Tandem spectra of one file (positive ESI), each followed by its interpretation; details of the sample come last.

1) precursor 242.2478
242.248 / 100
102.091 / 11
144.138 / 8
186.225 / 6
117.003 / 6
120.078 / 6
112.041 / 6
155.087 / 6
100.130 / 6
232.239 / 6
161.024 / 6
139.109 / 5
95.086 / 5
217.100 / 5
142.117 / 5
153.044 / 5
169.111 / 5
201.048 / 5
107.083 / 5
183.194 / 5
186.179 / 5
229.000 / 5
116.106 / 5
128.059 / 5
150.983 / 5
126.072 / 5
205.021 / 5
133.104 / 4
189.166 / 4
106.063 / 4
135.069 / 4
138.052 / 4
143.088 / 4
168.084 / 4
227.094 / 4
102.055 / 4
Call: Best ion formula, uncertain: C15H32NO+. RT = 10.5 min

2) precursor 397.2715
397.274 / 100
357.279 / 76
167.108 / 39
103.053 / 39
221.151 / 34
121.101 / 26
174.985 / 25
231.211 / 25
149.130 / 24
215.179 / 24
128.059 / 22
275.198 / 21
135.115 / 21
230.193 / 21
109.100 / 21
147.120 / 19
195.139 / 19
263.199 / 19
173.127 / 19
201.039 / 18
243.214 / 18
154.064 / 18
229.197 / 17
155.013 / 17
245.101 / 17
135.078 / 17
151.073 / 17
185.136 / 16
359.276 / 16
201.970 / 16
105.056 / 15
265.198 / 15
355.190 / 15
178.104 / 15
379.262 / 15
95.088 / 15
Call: Precursor loses H2O to 379.262. Fragments with one fitting formula: 121.101 C9H13+. RT = 10.7 min

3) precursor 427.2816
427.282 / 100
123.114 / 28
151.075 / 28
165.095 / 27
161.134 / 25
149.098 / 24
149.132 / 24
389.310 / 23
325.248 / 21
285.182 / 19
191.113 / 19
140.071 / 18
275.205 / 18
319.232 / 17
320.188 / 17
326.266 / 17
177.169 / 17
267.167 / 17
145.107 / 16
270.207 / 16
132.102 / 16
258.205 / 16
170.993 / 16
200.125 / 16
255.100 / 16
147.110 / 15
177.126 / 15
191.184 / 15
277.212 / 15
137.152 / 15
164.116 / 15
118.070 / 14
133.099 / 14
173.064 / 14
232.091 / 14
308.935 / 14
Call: Best ion formula, uncertain: C25H40NaO4+. Another ion of the same compound would help confirm this. Some main peaks are unassigned, so the spectrum may be mixed. RT = 11.1 min

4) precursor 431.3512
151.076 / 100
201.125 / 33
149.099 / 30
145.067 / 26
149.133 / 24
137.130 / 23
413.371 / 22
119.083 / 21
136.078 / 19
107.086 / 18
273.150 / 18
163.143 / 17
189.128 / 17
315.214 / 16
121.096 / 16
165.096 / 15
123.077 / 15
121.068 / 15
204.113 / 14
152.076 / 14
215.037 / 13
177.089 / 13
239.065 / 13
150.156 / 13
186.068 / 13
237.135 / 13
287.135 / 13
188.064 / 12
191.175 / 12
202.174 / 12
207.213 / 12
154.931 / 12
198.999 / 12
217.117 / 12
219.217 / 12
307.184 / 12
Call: Best ion formula, uncertain: C28H47O3+. Some main peaks are unassigned, so the spectrum may be mixed. RT = 11.3 min

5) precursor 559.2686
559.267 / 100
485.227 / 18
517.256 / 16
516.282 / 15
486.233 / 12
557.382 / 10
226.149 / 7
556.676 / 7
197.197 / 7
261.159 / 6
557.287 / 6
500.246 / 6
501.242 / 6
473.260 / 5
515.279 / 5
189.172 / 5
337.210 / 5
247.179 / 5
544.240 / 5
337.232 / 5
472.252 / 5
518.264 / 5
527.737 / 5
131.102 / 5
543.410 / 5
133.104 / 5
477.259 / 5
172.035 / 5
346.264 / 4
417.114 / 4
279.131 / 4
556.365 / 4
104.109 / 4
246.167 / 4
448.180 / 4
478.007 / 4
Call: Precursor loses C2H2O to 517.256. RT = 11.7 min

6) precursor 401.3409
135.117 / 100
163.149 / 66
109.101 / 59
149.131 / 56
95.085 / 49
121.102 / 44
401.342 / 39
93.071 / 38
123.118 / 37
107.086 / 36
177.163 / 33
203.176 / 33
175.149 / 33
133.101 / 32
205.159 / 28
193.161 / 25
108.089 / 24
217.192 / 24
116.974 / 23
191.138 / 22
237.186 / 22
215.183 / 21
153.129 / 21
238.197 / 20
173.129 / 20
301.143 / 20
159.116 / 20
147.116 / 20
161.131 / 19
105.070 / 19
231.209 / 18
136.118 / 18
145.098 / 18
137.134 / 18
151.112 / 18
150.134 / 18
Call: Ion formula C27H45O2+; adduct and structure open. RT = 11.7 min

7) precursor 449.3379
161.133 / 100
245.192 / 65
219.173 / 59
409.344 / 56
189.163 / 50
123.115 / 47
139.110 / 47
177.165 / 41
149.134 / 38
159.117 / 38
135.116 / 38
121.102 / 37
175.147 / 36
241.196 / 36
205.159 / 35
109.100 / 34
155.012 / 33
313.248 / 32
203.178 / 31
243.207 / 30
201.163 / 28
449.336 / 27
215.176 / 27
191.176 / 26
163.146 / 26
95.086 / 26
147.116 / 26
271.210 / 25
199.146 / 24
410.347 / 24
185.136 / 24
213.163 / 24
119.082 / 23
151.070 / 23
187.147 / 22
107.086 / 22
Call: Best ion formula, uncertain: C29H46NaO2+. Another ion of the same compound would help confirm this. RT = 12.0 min.
Peak assignments: 449.336 = precursor | 313.248 = C20H34NaO+ | 219.173 = C15H23O+ | 213.163 = C16H21+ | 205.159 = C14H21O+ | 201.163 = C15H21+ | 189.163 = C14H21+ | 187.147 = C14H19+ | 175.147 = C13H19+ | 159.117 = C12H15+ | 147.116 = C11H15+ | 135.116 = C10H15+ | 107.086 = C8H11+ | 95.086 = C7H11+

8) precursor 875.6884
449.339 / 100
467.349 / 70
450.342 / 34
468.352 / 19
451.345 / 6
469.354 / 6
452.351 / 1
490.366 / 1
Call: Best ion formula, uncertain: C58H92NaO4+. Another ion of the same compound would help confirm this. RT = 12.0 min

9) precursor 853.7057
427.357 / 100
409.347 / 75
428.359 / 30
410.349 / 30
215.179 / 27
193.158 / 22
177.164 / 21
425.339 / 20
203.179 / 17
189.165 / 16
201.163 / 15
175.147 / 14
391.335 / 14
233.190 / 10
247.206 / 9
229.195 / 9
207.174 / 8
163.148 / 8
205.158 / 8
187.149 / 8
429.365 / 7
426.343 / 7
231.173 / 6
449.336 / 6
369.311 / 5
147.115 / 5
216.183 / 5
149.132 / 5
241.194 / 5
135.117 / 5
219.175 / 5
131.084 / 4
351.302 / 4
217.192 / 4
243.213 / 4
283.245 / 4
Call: Best ion formula, uncertain: C58H93O4+. RT = 12.1 min.
Peak assignments: 427.357 = C29H47O2+ | 409.347 = C29H45O+ | 391.335 = C29H43+ | 241.194 = C18H25+ | 233.190 = C16H25O+ | 231.173 = C16H23O+ | 229.195 = C17H25+ | 215.179 = C16H23+ | 207.174 = C14H23O+ | 205.158 = C14H21O+ | 203.179 = C15H23+ | 201.163 = C15H21+ | 193.158 = C13H21O+ | 177.164 = C13H21+ | 175.147 = C13H19+ | 163.148 = C12H19+ | 149.132 = C11H17+ | 135.117 = C10H15+

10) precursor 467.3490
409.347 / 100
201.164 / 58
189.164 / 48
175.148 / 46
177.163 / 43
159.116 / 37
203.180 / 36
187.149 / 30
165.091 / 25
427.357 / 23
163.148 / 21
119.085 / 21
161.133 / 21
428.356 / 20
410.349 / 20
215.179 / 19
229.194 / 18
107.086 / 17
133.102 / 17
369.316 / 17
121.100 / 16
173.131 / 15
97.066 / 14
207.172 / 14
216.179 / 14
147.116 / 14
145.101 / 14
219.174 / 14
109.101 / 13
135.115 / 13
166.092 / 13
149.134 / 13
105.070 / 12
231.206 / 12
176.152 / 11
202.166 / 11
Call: Best ion formula, uncertain: C29H48NaO3+. Another ion of the same compound would help confirm this. RT = 12.1 min.
Peak assignments: 427.357 = C29H47O2+ loss of HNaO | 409.347 = C29H45O+ loss of H3NaO2 | 229.194 = C17H25+ | 219.174 = C15H23O+ | 215.179 = C16H23+ | 207.172 = C12H24NaO+ | 203.180 = C15H23+ | 201.164 = C15H21+ | 177.163 = C13H21+ | 175.148 = C13H19+ | 173.131 = C13H17+ | 165.091 = C10H13O2+ | 163.148 = C12H19+ | 161.133 = C12H17+ | 159.116 = C12H15+ | 147.116 = C11H15+ | 145.101 = C11H13+ | 133.102 = C10H13+ | 119.085 = C9H11+ | 109.101 = C8H13+ | 107.086 = C8H11+ | 105.070 = C8H9+

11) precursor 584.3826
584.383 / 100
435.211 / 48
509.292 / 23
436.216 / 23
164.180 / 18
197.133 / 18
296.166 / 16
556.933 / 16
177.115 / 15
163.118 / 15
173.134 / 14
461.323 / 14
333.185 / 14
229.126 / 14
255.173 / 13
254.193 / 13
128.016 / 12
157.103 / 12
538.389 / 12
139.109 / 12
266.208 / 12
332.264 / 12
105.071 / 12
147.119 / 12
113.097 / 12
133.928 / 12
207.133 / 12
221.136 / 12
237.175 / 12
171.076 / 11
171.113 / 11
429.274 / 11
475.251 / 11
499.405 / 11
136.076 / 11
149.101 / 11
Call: Fragments with one fitting formula: 171.113 C8H15N2O2+, 171.076 C7H11N2O3+, 136.076 C8H10NO+. Often a marker: 136.076 (tyrosine immonium); isomers are possible. RT = 12.2 min

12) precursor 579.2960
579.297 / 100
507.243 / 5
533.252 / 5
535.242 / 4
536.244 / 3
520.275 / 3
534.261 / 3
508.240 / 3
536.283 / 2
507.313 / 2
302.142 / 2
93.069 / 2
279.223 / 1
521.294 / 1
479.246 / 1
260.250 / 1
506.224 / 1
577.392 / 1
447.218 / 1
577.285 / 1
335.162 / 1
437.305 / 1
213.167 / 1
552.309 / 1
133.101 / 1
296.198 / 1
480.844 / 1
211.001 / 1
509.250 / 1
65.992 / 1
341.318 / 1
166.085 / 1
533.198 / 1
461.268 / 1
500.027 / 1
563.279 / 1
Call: Precursor loses C2H6O to 533.252. Fragments with one fitting formula: 133.101 C10H13+. RT = 12.2 min

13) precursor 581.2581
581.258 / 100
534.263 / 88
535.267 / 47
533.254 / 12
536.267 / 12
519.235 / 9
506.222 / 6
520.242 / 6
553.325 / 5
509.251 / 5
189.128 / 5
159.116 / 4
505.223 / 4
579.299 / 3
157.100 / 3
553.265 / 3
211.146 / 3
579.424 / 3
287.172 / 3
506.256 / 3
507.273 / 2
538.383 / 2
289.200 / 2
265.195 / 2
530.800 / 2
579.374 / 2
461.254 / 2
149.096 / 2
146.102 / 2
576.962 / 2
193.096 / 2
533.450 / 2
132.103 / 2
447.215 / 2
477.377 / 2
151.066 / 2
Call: Precursor loses CH4S to 533.254. Fragments with one fitting formula: 159.116 C12H15+. RT = 12.4 min

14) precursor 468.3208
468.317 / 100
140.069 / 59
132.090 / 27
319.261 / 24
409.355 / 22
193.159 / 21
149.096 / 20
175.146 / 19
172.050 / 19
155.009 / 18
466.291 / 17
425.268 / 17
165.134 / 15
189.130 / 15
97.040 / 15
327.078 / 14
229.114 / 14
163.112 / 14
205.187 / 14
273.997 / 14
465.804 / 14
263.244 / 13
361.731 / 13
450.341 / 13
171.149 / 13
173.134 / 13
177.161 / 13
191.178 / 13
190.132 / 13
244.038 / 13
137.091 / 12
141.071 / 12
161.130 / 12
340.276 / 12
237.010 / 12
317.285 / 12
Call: Fragments with one fitting formula: 171.149 C9H19N2O+, 163.112 C11H15O+, 149.096 C10H13O+, 97.040 C4H5N2O+. RT = 12.4 min

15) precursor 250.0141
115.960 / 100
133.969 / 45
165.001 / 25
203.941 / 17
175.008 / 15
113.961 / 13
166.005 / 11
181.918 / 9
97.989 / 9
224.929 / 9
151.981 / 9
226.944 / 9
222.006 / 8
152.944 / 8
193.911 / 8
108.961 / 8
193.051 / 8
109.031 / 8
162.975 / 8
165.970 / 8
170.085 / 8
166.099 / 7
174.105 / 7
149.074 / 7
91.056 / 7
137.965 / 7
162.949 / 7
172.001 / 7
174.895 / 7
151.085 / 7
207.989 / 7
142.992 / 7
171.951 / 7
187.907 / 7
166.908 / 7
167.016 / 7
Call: Likely inorganic or metal-containing ion. RT = 16.9 min

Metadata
The study covers: Homo sapiens, Rattus norvegicus
Instrument: maXis
Preparation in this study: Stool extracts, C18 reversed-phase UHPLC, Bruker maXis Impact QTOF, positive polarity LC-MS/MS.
Material: stool
Method: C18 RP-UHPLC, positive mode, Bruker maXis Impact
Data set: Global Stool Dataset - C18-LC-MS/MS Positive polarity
Keywords: Stool
